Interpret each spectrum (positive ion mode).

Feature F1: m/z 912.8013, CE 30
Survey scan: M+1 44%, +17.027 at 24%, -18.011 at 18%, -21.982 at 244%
data = [(67.0543, 56, "C5H7+"), (69.0699, 43, "C5H9+"), (81.0698, 71, "C6H9+"), (83.0855, 52, "C6H11+"), (95.0858, 100, "C7H11+"), (97.1012, 42, "C7H13+"), (109.1011, 58, "C8H13+"), (121.1012, 57, "C9H13+"), (359.1343, 35), (613.5144, 45)]
-> Ion formula probably C58H106NO6+. Elutes at 1516 s.

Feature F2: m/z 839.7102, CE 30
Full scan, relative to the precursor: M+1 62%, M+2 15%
data = [(69.0699, 10, "C5H9+"), (74.0963, 90), (81.0697, 15, "C6H9+"), (85.1011, 12, "C6H13+"), (92.0115, 13), (95.0850, 20, "C7H11+"), (561.4854, 10), (583.4637, 17), (585.4835, 16, "C36H66NaO4+"), (839.7071, 100, "precursor")]
-> The ion is C52H96NaO6+. Class: Glycerolipids. Elutes at 1516 s.

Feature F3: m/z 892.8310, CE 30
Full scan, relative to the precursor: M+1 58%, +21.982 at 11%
data = [(74.0962, 7), (85.1009, 5, "C6H13+"), (88.1119, 31), (102.1276, 100)]
-> Ion formula probably C56H110NO6+. Elutes at 1516 s.

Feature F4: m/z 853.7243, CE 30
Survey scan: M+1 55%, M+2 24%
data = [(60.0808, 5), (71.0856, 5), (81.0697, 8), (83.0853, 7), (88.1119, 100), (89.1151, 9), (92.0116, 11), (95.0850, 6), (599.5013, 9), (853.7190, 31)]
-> The ion is C53H98NaO6+. This scan alone may not settle the call. Some main peaks are unassigned, so the spectrum may be mixed. Elutes at 1516 s.

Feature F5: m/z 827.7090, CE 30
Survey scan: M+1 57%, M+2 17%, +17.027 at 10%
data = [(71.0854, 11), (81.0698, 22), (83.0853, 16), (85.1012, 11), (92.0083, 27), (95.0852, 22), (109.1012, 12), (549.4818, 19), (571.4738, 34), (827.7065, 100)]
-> The ion is C51H96NaO6+. Elutes at 1517 s.

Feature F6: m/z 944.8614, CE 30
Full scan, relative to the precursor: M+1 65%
data = [(85.1009, 7, "C6H13+"), (88.1119, 60), (102.1276, 100), (115.8484, 4), (135.0803, 5, "C9H11O+"), (230.2583, 5), (343.7365, 4), (352.9230, 4), (564.4833, 4)]
-> Ion formula probably C60H114NO6+. This scan alone may not settle the call. Elutes at 1517 s.

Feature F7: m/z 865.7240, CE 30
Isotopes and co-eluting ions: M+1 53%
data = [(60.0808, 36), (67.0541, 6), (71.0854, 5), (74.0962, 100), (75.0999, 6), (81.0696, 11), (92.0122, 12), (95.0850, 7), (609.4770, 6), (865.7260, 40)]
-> Ion formula probably C54H98NaO6+. This scan alone may not settle the call. Some main peaks are unassigned, so the spectrum may be mixed. Elutes at 1518 s.

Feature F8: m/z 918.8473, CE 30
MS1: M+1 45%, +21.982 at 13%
data = [(74.0962, 7), (85.1012, 4, "C6H13+"), (88.1119, 94), (92.0087, 7), (102.1276, 100)]
-> Ion formula probably C58H112NO6+. This scan alone may not settle the call. Elutes at 1518 s.

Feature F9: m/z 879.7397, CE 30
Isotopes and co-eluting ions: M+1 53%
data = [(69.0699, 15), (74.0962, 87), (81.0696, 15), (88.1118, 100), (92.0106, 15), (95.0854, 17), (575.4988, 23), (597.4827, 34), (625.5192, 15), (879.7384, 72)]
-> The ion is C55H100NaO6+. This scan alone may not settle the call. Elutes at 1519 s.

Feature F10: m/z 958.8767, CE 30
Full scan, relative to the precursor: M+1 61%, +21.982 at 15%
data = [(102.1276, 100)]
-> Ion formula probably C61H116NO6+. This scan alone may not settle the call. Elutes at 1519 s.

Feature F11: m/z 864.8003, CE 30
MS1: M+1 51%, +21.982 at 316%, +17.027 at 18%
data = [(60.0808, 100), (74.0963, 63), (87.9036, 8), (88.1119, 16), (92.0088, 13), (92.0135, 8), (143.9063, 8), (347.2576, 9, "C22H35O3+"), (391.0502, 9), (434.7679, 8)]
-> Ion formula probably C54H106NO6+. Elutes at 1521 s.

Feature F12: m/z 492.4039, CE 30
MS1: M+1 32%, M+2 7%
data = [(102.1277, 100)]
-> Ion formula probably C30H54NO4+. Elutes at 1522 s.

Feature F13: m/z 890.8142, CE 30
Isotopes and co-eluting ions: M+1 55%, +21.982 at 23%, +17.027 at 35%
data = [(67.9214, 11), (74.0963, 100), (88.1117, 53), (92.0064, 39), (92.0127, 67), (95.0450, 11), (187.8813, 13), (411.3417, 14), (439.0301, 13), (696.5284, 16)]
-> Ion formula probably C56H108NO6+. Elutes at 1522 s.

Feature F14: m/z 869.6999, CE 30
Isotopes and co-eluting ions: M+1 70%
data = [(65.9105, 23), (71.0854, 100, "C5H11+"), (85.1011, 77, "C6H13+"), (194.0694, 23), (399.8780, 25), (505.0055, 30), (522.5795, 30)]
-> Ion formula probably C53H98KO6+. Elutes at 1523 s.

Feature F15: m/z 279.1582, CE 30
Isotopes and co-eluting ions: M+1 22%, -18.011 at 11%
data = [(57.0699, 5, "C4H9+"), (71.0854, 6, "C5H11+"), (149.0232, 100, "C8H5O3+")]
-> [M+H]+ of C16H22O4; best candidate, uncertain: MEHP, CCCCC(CC)COC(=O)c1ccccc1C(=O)O. Class: Benzene and substituted derivatives. Elutes at 1524 s.
Candidates for C16H22O4 [M+H]+, with the chance of each: MEHP, CCCCC(CC)COC(=O)c1ccccc1C(=O)O: 0.66; Octyl hydrogen phthalate, CCCCCCCCOC(=O)c1ccccc1C(=O)O: 0.04; none of these: 0.30

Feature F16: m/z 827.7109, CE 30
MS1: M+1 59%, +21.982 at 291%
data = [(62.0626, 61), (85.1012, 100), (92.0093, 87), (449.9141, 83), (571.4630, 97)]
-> The ion is C51H96NaO6+. This ion alone may not settle the call. Elutes at 1524 s.

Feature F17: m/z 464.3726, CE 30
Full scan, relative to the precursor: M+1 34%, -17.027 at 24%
data = [(74.0962, 100, "C4H12N+"), (92.0085, 6)]
-> Ion formula probably C28H50NO4+. Elutes at 1525 s.

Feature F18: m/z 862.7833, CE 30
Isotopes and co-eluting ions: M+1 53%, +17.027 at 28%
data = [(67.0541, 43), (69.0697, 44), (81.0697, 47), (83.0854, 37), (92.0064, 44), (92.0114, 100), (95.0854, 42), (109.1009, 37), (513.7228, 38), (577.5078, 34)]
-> The ion is C54H104NO6+. This scan alone may not settle the call. Elutes at 1526 s.

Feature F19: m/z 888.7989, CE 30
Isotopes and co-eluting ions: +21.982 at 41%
data = [(83.0857, 25, "C6H11+"), (92.0109, 100), (95.0852, 25, "C7H11+"), (164.0494, 25), (284.0300, 26), (327.3936, 25), (355.3370, 37), (728.9071, 27), (881.8771, 28)]
-> Ion formula probably C56H106NO6+. Elutes at 1528 s.

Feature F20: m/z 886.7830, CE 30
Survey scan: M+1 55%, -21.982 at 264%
data = [(67.0543, 50, "C5H7+"), (69.0698, 48, "C5H9+"), (71.0854, 43, "C5H11+"), (81.0697, 91, "C6H9+"), (83.0851, 45, "C6H11+"), (92.0072, 51), (93.0696, 43, "C7H9+"), (95.0851, 86, "C7H11+"), (121.1011, 56, "C9H13+"), (563.5000, 100)]
-> The ion is C56H104NO6+. Class: Glycerolipids. Elutes at 1528 s.

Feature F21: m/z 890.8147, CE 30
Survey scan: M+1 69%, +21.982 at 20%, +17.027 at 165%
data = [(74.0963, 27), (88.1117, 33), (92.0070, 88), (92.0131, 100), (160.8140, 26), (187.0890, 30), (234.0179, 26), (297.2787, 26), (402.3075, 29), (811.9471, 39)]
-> Ion formula probably C56H108NO6+. Elutes at 1529 s.

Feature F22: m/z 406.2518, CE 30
data = [(78.8986, 1), (82.8903, 1), (119.0851, 2, "C9H11+"), (151.0546, 1, "C12H7+"), (156.0045, 1), (196.1118, 2, "C14H14N+"), (391.2267, 2), (406.2516, 100, "precursor")]
-> Likely diAMS, CC(C)(c1ccccc1)c1ccc(Nc2ccc(C(C)(C)c3ccccc3)cc2)cc1 or a close isomer (C30H31N, [M+H]+). Class: Benzene and substituted derivatives. Elutes at 1529 s.
Candidates for C30H31N [M+H]+, with the chance of each: diAMS, CC(C)(c1ccccc1)c1ccc(Nc2ccc(C(C)(C)c3ccccc3)cc2)cc1: 0.41; none of these: 0.59

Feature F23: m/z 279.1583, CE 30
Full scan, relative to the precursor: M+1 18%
data = [(57.0699, 5, "C4H9+"), (71.0854, 6, "C5H11+"), (149.0231, 100, "C8H5O3+"), (167.0337, 4, "C8H7O4+")]
-> [M+H]+ of C16H22O4; best candidate, uncertain: MEHP, CCCCC(CC)COC(=O)c1ccccc1C(=O)O. Elutes at 1531 s.
Candidates for C16H22O4 [M+H]+, with the chance of each: MEHP, CCCCC(CC)COC(=O)c1ccccc1C(=O)O: 0.67; Octyl hydrogen phthalate, CCCCCCCCOC(=O)c1ccccc1C(=O)O: 0.04; none of these: 0.29

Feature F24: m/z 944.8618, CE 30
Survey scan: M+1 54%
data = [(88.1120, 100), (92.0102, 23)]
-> Ion formula probably C60H114NO6+. Elutes at 1532 s.

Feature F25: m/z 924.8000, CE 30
data = [(67.0541, 53, "C5H7+"), (69.0695, 47, "C5H9+"), (81.0697, 66, "C6H9+"), (83.0854, 42, "C6H11+"), (85.1006, 44, "C6H13+"), (91.0542, 43, "C7H7+"), (95.0851, 100, "C7H11+"), (123.1168, 43, "C9H15+"), (339.2879, 48, "C21H39O3+"), (577.5178, 45, "C37H69O4+")]
-> Ion formula probably C59H106NO6+. Elutes at 1532 s.

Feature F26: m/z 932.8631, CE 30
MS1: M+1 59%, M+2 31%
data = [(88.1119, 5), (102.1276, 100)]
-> Ion formula probably C59H114NO6+. Elutes at 1533 s.

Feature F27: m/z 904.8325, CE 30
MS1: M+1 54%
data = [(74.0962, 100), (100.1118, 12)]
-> Ion formula probably C57H110NO6+. Elutes at 1534 s.

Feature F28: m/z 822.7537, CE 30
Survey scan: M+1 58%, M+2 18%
data = [(71.0854, 47, "C5H11+"), (81.0697, 45, "C6H9+"), (83.0854, 38, "C6H11+"), (85.1011, 37, "C6H13+"), (95.0853, 53, "C7H11+"), (109.1011, 33, "C8H13+"), (550.4873, 94), (551.4926, 100), (552.5027, 47), (553.5107, 45)]
-> The ion is C51H100NO6+. Class: Glycerolipids. Elutes at 1534 s.

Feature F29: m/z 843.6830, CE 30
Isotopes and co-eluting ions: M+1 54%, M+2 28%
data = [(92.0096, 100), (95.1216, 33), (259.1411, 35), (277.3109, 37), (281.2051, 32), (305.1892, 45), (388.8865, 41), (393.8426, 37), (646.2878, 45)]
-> The ion is C51H96KO6+. This ion alone may not settle the call. Some main peaks are unassigned, so the spectrum may be mixed. Elutes at 1534 s.

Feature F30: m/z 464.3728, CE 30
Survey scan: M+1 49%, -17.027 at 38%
data = [(74.0962, 100, "C4H12N+"), (92.0086, 6)]
-> Ion formula probably C28H50NO4+. Class: Steroids and steroid derivatives. Elutes at 1534 s.

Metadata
Organism: Mus musculus
Instrument: Thermo Q Exactive Orbitrap
Dose: 100 uM
Time: 96 h
Material: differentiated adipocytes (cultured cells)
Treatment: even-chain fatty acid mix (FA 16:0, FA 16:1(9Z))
Genotype: wild type
Strain: 3T3-L1
Study: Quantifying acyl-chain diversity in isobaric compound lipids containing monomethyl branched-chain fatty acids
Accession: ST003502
